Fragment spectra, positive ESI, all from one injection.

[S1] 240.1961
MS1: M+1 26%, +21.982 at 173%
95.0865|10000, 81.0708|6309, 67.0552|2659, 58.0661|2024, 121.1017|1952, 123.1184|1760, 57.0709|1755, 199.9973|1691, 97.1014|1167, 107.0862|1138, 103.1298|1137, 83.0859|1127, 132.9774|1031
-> Small ions: 121.1017 C9H13+, 107.0862 C8H11+, 97.1014 C7H13+, 95.0865 C7H11+, 83.0859 C6H11+, 81.0708 C6H9+, 67.0552 C5H7+, 58.0661 C3H8N+, 57.0709 C4H9+. RT 11.7 min. CE 30.

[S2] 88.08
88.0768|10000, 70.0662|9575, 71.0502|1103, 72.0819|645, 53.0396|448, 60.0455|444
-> Not annotated. RT 11.7 min. CE 30.

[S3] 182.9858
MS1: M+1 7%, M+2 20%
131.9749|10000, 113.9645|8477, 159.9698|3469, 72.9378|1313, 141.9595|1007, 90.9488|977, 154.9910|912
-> Likely inorganic or metal-containing ion. Estimated probability 0.80. RT 11.7 min. CE 30.

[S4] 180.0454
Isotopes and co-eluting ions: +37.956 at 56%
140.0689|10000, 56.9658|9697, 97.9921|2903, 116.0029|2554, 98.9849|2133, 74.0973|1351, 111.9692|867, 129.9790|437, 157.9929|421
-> Likely calcium adduct ion: CaC6H10N3O+. Estimated probability 0.73. RT 11.7 min. CE 30.

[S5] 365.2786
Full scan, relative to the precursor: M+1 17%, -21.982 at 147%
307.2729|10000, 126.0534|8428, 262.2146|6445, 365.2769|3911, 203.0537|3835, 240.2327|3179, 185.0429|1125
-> Unknown. RT 11.7 min. CE 30.

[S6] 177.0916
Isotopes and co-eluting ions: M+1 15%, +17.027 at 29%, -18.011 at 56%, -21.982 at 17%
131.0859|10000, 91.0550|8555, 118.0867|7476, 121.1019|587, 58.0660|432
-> Small ions: 131.0859 C10H11+, 121.1019 C9H13+, 91.0550 C7H7+. RT 11.7 min. CE 30.

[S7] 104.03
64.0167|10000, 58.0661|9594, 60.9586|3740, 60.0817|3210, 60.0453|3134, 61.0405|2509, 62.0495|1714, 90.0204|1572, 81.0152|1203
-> No confident match or formula. RT 11.7 min. CE 30.

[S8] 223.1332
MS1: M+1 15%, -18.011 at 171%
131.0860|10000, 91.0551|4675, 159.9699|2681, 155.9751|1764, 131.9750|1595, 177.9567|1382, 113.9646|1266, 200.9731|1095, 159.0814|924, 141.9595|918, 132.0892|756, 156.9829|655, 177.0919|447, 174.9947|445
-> Small ions: 131.0860 C10H11+, 91.0551 C7H7+. RT 11.7 min. CE 30.

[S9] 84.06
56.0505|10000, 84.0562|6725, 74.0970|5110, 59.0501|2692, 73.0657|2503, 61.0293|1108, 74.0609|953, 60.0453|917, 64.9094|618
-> Unassigned. The spectrum may be mixed. RT 11.8 min. CE 30.

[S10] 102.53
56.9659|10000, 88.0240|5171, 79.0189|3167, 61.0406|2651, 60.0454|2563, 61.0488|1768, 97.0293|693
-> Unknown. RT 11.8 min. CE 30.

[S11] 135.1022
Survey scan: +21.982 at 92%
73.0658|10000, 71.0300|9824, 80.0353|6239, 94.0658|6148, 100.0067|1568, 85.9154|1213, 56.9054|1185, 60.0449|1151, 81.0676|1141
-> Small ions: 73.0658 C4H9O+, 60.0449 C2H6NO+. RT 11.8 min. CE 30.

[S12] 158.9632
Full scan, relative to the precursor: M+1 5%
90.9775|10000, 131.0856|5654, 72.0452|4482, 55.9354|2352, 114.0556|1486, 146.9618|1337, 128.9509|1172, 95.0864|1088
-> No confident match or formula. RT 11.9 min. CE 30.

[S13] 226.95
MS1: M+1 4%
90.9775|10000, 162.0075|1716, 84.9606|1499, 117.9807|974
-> Likely inorganic or metal-containing ion. Estimated probability 0.80. RT 11.9 min. CE 30.

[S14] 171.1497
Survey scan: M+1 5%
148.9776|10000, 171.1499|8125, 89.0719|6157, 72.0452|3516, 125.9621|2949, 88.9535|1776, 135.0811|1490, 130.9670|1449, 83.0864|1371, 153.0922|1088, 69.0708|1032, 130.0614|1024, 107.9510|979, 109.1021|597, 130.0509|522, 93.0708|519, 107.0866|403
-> Small ions: 109.1021 C8H13+, 89.0719 C3H9N2O+, 83.0864 C6H11+, 72.0452 C3H6NO+, 69.0708 C5H9+. RT 12.0 min. CE 30.

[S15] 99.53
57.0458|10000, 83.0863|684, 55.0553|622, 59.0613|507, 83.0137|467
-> No annotation. The spectrum may be mixed. RT 12.1 min. CE 30.

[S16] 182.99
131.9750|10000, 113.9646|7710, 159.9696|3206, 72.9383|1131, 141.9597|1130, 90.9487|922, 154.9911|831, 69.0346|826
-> Likely inorganic or metal-containing ion. A better scan would help confirm this. Estimated probability 0.78. RT 12.1 min. CE 30.

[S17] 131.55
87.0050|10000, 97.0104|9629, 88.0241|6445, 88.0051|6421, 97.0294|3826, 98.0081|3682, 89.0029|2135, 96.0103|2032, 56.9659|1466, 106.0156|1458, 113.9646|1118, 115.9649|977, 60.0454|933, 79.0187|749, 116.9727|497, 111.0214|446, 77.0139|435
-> Unassigned. The spectrum may be mixed. RT 12.1 min. CE 30.

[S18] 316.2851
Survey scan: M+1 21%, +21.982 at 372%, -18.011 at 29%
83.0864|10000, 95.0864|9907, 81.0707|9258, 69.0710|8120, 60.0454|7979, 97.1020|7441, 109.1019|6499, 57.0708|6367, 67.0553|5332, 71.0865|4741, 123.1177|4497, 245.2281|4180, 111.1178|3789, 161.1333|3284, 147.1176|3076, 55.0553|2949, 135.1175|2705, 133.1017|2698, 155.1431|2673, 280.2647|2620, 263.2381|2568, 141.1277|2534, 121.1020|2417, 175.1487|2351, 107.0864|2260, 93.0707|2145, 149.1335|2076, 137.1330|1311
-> Small ions: 111.1178 C8H15+, 109.1019 C8H13+, 107.0864 C8H11+, 97.1020 C7H13+, 95.0864 C7H11+, 93.0707 C7H9+, 83.0864 C6H11+, 81.0707 C6H9+, 71.0865 C5H11+, 69.0710 C5H9+, 67.0553 C5H7+, 60.0454 C2H6NO+, 57.0708 C4H9+, 55.0553 C4H7+. RT 12.1 min. CE 30.

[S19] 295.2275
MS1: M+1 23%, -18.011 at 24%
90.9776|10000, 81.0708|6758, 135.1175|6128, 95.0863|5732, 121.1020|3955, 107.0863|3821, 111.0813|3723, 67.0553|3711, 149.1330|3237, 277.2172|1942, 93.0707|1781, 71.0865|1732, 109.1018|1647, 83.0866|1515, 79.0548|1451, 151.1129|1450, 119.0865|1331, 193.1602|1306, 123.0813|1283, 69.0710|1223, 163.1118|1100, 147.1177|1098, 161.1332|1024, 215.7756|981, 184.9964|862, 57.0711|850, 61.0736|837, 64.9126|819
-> Small ions: 161.1332 C12H17+, 151.1129 C10H15O+, 149.1330 C11H17+, 147.1177 C11H15+, 135.1175 C10H15+, 123.0813 C8H11O+, 121.1020 C9H13+, 119.0865 C9H11+, 111.0813 C7H11O+, 109.1018 C8H13+, 107.0863 C8H11+, 95.0863 C7H11+, 93.0707 C7H9+, 83.0866 C6H11+, 81.0708 C6H9+, 79.0548 C6H7+, 71.0865 C5H11+, 69.0710 C5H9+, 67.0553 C5H7+, 57.0711 C4H9+. RT 12.1 min. CE 30.

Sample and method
Source: Zea mays
Acquired on: Thermo Q Exactive Orbitrap
Study design: Maize plants were grown under different temperature regimes (normal, hot day, hot day and hot night). Developing kernels were sampled at several days after pollination.
This injection: method: positive mode; treatment: control temperature (normal day / normal night); material: Maize kernel; time: 16 days after pollination; chromatography: Reversed phase; ACE Excel 2 C18-PFP (100 x 2.1mm, 2um)
Dataset: 2014 Biotron Experiment Metabolites
